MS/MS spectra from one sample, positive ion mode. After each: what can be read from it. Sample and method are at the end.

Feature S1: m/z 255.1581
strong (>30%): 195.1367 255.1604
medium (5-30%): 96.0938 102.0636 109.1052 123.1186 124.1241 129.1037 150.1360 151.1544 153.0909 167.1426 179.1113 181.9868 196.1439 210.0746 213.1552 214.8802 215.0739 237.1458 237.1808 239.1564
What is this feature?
Ranked ion formulas (unconfirmed): C14H23O4+ (34% of fragment height). Losses from the precursor: H2O to 237.1458, C2H4O2 to 195.1367. Observed at 268 s.

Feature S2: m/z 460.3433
strong (>30%): 124.1116 [C8H14N+] 460.3437 [C28H46NO4+ precursor]
medium (5-30%): 135.1220 140.1050 142.1209 252.1362 [C17H18NO+] 415.1474
weak (<5%): 90.0574 117.8520 125.1106 133.0865 134.1068 135.0786 141.8621 163.0557 165.0849 173.1297 183.0340 186.1202 187.1362 222.1449 237.1805 238.1414 239.9036 277.1396 291.1118 389.2243 393.9687 415.2743 424.2710 428.0957 437.1696 438.9716 442.1929 442.2586 442.3319 [C28H44NO3+]
What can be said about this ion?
Tentative composition C28H46NO4+. This scan alone may not settle the call. Estimated probability 0.77. Observed at 268 s.

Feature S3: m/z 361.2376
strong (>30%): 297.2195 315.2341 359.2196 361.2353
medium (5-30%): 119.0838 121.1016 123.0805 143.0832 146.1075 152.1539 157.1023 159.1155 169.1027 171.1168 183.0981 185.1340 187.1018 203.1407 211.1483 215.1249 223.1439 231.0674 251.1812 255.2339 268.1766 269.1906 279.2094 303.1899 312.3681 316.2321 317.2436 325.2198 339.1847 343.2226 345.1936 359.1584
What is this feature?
The ion is C22H33O4+. This scan alone may not settle the call. Observed at 274 s.

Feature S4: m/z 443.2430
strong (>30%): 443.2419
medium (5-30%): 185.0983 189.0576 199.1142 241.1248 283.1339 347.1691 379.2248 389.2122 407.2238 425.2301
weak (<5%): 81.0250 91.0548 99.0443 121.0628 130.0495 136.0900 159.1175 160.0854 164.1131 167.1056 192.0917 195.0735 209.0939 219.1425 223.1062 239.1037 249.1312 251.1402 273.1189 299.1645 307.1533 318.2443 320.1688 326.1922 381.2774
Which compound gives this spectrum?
The ion is C26H35O6+. Observed at 273 s.

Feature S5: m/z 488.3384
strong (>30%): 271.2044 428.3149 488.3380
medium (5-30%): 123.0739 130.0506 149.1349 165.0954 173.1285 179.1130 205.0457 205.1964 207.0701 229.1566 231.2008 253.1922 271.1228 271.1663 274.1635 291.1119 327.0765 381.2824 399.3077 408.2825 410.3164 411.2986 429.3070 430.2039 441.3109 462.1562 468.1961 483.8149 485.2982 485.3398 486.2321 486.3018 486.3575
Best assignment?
Tentative composition C29H46NO5+. Observed at 266 s.

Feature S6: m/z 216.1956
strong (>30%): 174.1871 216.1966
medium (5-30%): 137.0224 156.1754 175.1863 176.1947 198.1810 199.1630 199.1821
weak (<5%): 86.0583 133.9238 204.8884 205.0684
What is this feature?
The ion is C12H26NO2+. This scan alone may not settle the call. Some main peaks are unassigned, so the spectrum may be mixed. Observed at 268 s.

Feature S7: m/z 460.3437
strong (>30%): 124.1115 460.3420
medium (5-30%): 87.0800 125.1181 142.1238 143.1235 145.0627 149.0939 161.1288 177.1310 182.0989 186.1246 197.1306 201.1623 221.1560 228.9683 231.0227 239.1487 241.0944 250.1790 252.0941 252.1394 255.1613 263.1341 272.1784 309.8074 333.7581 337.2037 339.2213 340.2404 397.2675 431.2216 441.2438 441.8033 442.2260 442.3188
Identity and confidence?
Tentative composition C28H46NO4+. This scan alone may not settle the call. Observed at 266 s.

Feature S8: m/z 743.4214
strong (>30%): 129.0552 [C6H9O3+] 147.0653 [C6H11O4+] 271.2394 [C20H31+] 293.1212 [C12H21O8+] 383.2200 [C24H31O4+] 399.2923 417.2987 [C26H41O4+]
medium (5-30%): 109.1012 [C8H13+] 121.1005 [C9H13+] 147.1160 [C11H15+] 149.1317 [C11H17+] 175.1495 189.1652 201.1645 257.1036 269.2328 272.2455 273.0996 273.2512 275.1110 [C12H19O7+] 283.2396 [C21H31+] 289.2553 290.2559 294.1261 309.1185 [C12H21O9+] 313.2542 381.2802 385.2486 400.2879 418.2979 433.2888 435.3086 [C26H43O5+] 436.3170 [C26H44O5+•] 451.3102 545.3529 [C25H53O12+] 563.3606
Annotation?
Ion C38H63O14+, likely [M+H]+ of C38H62O14; structure open. Likely class: Prenol lipids. Estimated probability 0.79. Observed at 275 s.

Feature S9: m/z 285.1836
strong (>30%): 121.0637 [C8H9O+] 285.1841 [C19H25O2+ precursor]
medium (5-30%): 121.0992 131.0856 [C10H11+] 132.0568 133.1010 [C10H13+] 135.0815 147.1153 151.1105 [C10H15O+] 159.1128 161.0911 177.1343 267.1719 [C19H23O+] 269.2004
weak (<5%): 79.0550 [C6H7+] 84.9581 97.0621 97.1009 107.0766 109.1009 122.0722 146.0753 149.1271 156.9778 159.0809 163.0722 165.1174 171.0009 171.0780 174.9653 197.0303 227.1388 232.9658 233.9295 247.2433 266.2483
Identity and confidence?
Tentatively Androsta-1,4-Dien-3,17-Dione, CC12C=CC(=O)C=C1CCC1C2CCC2(C)C(=O)CCC12 or a related isomer (C19H24O2, [M+H]+). This scan alone may not settle the call. Estimated probability 0.61. Observed at 267 s.
Structure candidates, most likely first: Androsta-1,4-Dien-3,17-Dione, CC12C=CC(=O)C=C1CCC1C2CCC2(C)C(=O)CCC12 as [M+H]+ 0.29; CC12C=CC(=O)C=C1CCC1C2CCC2(C)C(O)CCC12O as [M+H-H2O]+ 0.08; CC12CCC3C(CCC4=CC(=O)C=CC43C)C1CC(=O)C2 as [M+H]+ 0.08; CC12C=CC(=O)C=C1CCC1C2CCC2(C)C(O)=CCC12 as [M+H]+ 0.06; not listed 0.49

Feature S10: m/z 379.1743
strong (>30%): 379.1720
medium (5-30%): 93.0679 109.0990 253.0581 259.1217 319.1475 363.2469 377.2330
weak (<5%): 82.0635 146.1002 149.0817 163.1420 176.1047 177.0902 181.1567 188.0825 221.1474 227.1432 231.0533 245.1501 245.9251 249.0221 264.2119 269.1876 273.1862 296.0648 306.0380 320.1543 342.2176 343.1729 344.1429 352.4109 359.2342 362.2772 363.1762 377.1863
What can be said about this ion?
Tentative composition C18H28NaO7+. This scan alone may not settle the call. Observed at 270 s.

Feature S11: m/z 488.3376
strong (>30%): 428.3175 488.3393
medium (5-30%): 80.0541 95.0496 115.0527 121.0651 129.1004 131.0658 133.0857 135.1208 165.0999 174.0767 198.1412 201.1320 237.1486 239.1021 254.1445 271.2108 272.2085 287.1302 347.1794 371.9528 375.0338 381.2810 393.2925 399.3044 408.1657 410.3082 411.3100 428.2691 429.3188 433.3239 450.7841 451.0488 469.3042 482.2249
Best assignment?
Losses from the precursor: C2H4O2 to 428.3175. Low-mass fragments fit 121.0651 C8H9O+, 95.0496 C6H7O+. Observed at 267 s.

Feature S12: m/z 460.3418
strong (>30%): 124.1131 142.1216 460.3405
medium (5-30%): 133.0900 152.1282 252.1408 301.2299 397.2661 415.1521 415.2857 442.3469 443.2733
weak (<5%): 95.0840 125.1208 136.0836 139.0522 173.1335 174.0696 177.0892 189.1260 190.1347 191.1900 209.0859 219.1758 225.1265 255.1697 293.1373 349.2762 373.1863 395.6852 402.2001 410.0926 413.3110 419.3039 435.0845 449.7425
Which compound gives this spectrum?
Tentative composition C28H46NO4+. Observed at 266 s.

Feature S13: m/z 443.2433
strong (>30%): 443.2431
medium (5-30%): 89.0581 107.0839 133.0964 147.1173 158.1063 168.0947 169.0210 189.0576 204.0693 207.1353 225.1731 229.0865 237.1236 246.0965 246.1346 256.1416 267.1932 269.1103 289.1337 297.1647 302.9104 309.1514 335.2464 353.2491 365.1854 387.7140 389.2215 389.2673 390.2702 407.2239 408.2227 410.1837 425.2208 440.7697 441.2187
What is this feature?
The ion is C26H35O6+. This scan alone may not settle the call. Observed at 272 s.

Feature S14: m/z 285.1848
strong (>30%): 121.0646 [C8H9O+] 285.1851 [C19H25O2+ precursor]
medium (5-30%): 122.0691 133.1024 135.0801 [C9H11O+] 147.1164 [C11H15+] 151.1104 [C10H15O+] 267.1760 268.1718
weak (<5%): 91.0514 107.0835 133.0636 145.0989 147.0797 [C10H11O+] 148.1212 152.1120 159.0772 159.1152 165.1269 [C11H17O+] 173.0960 174.1026
Identity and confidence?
[M+H]+ of C19H24O2, probably Androsta-1,4-Dien-3,17-Dione, CC12C=CC(=O)C=C1CCC1C2CCC2(C)C(=O)CCC12. Likely class: Steroids and steroid derivatives. Estimated probability 0.75. Observed at 266 s.
Structure candidates for C19H24O2 [M+H]+, most likely first: Androsta-1,4-Dien-3,17-Dione, CC12C=CC(=O)C=C1CCC1C2CCC2(C)C(=O)CCC12 0.75; CC12CCC3C(CCC4=CC(=O)C=CC43C)C1CC(=O)C2 0.10; not listed 0.15

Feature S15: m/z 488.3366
strong (>30%): 271.2063 [C19H27O+] 410.3025 [C27H40NO2+] 428.3130 [C27H42NO3+] 488.3346 [C29H46NO5+ precursor]
medium (5-30%): 89.0571 95.0883 103.0445 123.0795 [C8H11O+] 125.0822 137.0452 151.1325 161.1311 [C12H17+] 209.1437 214.1743 225.1666 267.1259 [C17H17NO2+•] 272.2035 279.1092 [C14H17NO5+•] 315.2440 319.0974 340.1469 373.9819 379.2673 381.2779 [C26H37O2+] 392.2936 [C27H38NO+] 411.3008 427.2940 429.3110 451.2614 465.2955 469.1977 470.3333 471.2548 485.2265 485.3151 486.3188
What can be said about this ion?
Tentative composition C29H46NO5+. Likely class: Steroids and steroid derivatives. Estimated probability 0.86. Observed at 267 s.

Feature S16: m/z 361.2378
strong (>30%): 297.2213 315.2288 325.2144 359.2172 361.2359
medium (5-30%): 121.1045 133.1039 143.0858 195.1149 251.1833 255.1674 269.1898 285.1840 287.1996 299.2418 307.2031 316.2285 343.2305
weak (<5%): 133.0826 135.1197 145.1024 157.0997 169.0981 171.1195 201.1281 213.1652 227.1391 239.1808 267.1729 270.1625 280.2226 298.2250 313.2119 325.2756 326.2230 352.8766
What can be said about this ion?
The ion is C22H33O4+. This scan alone may not settle the call. Observed at 274 s.

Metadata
Source: Homo sapiens
Acquired on: maXis
Preparation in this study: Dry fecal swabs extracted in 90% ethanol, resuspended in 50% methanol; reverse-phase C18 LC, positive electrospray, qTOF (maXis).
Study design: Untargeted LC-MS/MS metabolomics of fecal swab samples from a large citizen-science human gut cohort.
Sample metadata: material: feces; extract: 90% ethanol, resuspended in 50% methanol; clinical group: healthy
Title: AmericanGut3K dataset
Accession: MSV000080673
